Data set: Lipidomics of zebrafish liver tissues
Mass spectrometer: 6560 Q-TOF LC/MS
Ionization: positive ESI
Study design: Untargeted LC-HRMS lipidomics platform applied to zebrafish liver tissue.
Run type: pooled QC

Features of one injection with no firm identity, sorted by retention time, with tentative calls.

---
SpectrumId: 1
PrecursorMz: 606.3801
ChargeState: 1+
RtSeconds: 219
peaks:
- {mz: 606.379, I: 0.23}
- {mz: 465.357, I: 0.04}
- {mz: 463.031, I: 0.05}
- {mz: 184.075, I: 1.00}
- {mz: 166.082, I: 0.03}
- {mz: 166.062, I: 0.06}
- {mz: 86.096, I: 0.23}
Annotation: Tentative composition C30H57NO9P+. A better scan would help confirm this. Estimated probability 0.72.
Fragment ions: 86.096 C5H12N+; 166.062 C5H13NO3P+; 184.075 C12H10NO+; 606.379 precursor

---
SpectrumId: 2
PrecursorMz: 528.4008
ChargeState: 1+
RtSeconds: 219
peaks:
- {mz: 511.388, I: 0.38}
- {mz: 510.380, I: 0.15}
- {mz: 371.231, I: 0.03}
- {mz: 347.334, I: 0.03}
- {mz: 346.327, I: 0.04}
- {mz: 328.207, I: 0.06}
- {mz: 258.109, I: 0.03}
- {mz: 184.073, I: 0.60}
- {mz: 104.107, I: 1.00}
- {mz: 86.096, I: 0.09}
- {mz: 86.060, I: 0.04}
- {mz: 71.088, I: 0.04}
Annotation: Low-mass fragments fit 104.107 C5H14NO+, 86.096 C5H12N+. No confident formula. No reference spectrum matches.

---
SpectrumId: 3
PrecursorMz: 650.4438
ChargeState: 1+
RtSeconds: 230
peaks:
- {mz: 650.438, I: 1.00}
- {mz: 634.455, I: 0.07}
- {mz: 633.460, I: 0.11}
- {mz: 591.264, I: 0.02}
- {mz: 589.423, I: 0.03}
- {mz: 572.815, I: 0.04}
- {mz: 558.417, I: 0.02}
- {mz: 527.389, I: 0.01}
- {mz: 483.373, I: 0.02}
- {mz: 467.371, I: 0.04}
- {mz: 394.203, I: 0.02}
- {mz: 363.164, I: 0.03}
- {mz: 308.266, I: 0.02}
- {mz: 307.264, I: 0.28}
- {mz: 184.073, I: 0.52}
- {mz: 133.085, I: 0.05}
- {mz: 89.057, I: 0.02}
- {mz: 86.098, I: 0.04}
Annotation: Tentative composition C33H65NO9P+. A better scan would help confirm this. Estimated probability 0.83.
Fragment ions: 184.073 C5H15NO4P+; 307.264 C20H35O2+; 467.371 C28H51O5+; 589.423 C32H62O7P+ (CH3NO2 lost); 650.438 precursor

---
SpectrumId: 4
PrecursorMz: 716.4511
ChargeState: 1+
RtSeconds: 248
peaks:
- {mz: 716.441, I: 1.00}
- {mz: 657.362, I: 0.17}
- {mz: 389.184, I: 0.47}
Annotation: Likely the lipid PS 29:0 (C35H68NO10P, [M+Na]+). Another ion of the same compound would help confirm this. Estimated probability 0.77.

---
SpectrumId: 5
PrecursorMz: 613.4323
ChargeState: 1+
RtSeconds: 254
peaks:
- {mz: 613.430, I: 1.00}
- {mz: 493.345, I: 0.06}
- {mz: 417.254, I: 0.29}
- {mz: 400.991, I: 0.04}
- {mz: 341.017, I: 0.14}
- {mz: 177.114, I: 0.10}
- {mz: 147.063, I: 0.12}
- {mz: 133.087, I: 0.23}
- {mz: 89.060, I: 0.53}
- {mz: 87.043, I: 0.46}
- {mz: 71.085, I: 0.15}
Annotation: Low-mass fragments fit 133.087 C6H13O3+, 89.060 C4H9O2+, 71.085 C5H11+. No confident formula. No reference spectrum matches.

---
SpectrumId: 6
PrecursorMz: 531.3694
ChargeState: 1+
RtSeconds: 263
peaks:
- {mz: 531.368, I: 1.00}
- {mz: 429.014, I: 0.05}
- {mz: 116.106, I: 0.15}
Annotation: Tentative composition C30H52NaO6+. A better scan would help confirm this.

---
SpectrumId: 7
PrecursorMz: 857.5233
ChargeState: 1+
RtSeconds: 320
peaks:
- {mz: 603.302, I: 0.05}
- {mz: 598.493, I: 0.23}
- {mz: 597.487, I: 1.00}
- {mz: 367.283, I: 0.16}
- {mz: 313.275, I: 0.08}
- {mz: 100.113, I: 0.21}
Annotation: A weak lead: PI 36:5, C45H77O13P, [M+H]+. Estimated probability 0.63.
Fragment ions: 313.275 C19H37O3+; 367.283 C22H39O4+

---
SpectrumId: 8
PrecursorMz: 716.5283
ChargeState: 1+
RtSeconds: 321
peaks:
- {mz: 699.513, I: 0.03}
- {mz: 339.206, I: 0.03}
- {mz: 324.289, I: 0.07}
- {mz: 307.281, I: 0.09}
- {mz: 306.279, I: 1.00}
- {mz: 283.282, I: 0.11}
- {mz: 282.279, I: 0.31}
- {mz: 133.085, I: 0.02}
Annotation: Tentatively LNAPE 16:0/N-18:2, CCCCCC=CCC=CCCCCCCCC(=O)NCCOP(=O)(O)OCC(O)COC(=O)CCCCCCCCCCCCCCC or a related isomer (C39H74NO8P, [M+H]+). Class: Glycerophospholipids. Estimated probability 0.60.
Structure candidates for C39H74NO8P [M+H]+, most likely first: LNAPE 16:0/N-18:2, CCCCCC=CCC=CCCCCCCCC(=O)NCCOP(=O)(O)OCC(O)COC(=O)CCCCCCCCCCCCCCC (0.60); CCCCCC=CCC=CCCCCCCCC(=O)NCCOP(=O)(O)OCC(COCCCCCCCCCCCCCC)OC(C)=O (0.06); CCCCCC=CCC=CCCCCCCCC(=O)NCCOP(=O)(O)OCC(COCCCCCCCCCCC(C)C)OC(=O)CC (0.04); CCCCCCC=CCCCCCCCC(=O)NCCOP(=O)(O)OCC(O)COC(=O)CCCCCCCC=CCCCCCCCC (0.03); something else (0.27)
Fragment ions: 282.279 C18H36NO+; 306.279 C20H36NO+; 324.289 C20H38NO2+

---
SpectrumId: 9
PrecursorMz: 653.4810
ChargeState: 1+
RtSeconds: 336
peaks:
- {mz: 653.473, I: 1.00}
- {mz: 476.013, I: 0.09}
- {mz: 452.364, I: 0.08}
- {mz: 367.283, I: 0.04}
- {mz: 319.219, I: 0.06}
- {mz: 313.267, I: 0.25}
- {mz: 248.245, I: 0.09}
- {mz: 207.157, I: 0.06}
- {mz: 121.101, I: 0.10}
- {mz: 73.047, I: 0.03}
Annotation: Tentative composition C34H70O9P+.
Fragment ions: 121.101 C9H13+; 653.473 precursor

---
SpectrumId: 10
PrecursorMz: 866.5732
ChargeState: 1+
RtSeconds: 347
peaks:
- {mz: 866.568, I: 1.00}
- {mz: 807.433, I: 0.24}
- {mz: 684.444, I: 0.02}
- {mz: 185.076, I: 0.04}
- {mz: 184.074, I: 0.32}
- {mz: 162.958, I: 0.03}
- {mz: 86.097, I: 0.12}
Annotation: Tentative composition C49H82NNaO8P+. Another ion of the same compound would help confirm this. Estimated probability 0.81.
Fragment ions: 86.097 C5H12N+; 866.568 precursor

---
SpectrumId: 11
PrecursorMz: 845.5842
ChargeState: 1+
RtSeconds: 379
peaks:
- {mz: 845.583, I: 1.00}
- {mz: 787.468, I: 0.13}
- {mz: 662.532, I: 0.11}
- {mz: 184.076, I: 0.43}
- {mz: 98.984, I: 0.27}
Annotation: Tentative composition C48H82N2O8P+. Estimated probability 0.56.
Fragment ions: 98.984 H4O4P+; 184.076 C12H10NO+; 845.583 precursor

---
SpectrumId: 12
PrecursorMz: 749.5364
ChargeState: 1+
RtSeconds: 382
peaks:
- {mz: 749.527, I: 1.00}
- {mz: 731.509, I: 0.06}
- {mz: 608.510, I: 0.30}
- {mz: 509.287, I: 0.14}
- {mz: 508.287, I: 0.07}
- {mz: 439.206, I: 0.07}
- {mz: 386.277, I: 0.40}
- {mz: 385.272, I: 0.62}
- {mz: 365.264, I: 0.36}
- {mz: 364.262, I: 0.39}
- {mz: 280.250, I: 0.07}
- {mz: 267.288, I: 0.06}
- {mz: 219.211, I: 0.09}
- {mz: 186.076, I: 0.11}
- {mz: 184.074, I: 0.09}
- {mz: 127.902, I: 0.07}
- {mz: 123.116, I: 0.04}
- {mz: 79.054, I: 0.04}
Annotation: Mass differences fit C2H8NO4P to 608.510. Low-mass fragments fit 79.054 C6H7+. No confident formula. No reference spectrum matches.

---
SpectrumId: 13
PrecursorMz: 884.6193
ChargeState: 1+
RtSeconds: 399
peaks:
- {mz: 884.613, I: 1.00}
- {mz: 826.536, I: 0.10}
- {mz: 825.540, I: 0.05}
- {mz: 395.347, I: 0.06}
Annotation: A weak lead: PC 42:6, C50H88NO8P, [M+Na]+. Estimated probability 0.56.
Fragment ions: 395.347 C23H48NaO3+; 825.540 C47H79NaO8P+ (C3H9N lost); 826.536 C46H78NNaO8P+ (C4H10 lost); 884.613 precursor

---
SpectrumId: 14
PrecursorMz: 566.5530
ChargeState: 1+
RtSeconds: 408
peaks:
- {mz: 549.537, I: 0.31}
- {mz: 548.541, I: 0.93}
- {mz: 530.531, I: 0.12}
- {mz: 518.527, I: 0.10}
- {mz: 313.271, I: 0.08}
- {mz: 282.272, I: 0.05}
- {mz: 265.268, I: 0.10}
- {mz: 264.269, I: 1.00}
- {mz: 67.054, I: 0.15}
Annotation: A weak lead: Cer 36:1;O2, C36H71NO3, [M+H]+. Estimated probability 0.64.
Fragment ions: 67.054 C5H7+; 264.269 C18H34N+; 313.271 C19H37O3+; 518.527 C35H68NO+ (CH4O2 lost); 530.531 C36H68NO+ (2 H2O lost); 548.541 C36H70NO2+ (H2O lost)

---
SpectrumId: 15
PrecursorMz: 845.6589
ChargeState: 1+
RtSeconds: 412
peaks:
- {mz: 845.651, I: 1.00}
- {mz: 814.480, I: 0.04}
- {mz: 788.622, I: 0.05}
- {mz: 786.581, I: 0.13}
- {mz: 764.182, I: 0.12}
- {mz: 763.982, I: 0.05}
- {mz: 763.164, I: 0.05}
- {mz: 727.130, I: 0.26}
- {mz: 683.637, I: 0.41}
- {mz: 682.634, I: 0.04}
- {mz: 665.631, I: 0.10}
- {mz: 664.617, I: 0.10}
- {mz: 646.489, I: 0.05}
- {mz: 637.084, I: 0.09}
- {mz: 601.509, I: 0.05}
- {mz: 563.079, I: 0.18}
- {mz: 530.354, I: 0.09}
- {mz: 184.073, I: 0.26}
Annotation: Likely the lipid SM 43:4;O2 (C48H91N2O6P, [M+Na]+). Another ion of the same compound would help confirm this. Estimated probability 0.72.
Fragment ions: 786.581 C45H82NNaO6P+ (C3H9N lost); 845.651 precursor

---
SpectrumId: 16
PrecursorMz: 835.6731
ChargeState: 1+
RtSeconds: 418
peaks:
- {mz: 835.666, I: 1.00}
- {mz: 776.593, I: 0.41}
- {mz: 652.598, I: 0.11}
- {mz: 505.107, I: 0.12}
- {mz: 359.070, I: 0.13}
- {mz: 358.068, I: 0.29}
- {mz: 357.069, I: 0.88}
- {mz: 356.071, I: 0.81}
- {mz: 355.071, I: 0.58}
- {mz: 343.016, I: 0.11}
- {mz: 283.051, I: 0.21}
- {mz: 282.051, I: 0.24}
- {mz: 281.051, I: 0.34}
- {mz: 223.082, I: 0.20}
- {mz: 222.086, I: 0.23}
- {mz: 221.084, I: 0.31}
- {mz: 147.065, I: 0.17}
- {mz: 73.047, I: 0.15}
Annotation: Mass differences fit C3H9N to 776.593. No confident formula. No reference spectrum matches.

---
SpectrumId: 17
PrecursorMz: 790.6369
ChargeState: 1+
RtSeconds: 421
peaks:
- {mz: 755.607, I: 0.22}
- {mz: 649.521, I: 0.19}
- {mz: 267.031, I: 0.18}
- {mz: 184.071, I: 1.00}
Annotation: Composition C44H89NO8P+; not identified further. A better scan would help confirm this.

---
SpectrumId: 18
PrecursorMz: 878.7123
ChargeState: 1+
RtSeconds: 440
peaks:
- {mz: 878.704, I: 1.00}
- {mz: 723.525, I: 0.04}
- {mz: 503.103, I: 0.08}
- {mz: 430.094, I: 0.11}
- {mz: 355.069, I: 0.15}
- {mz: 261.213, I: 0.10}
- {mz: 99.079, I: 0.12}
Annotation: Tentative composition C49H98N3NaO6P+. Another ion of the same compound would help confirm this.
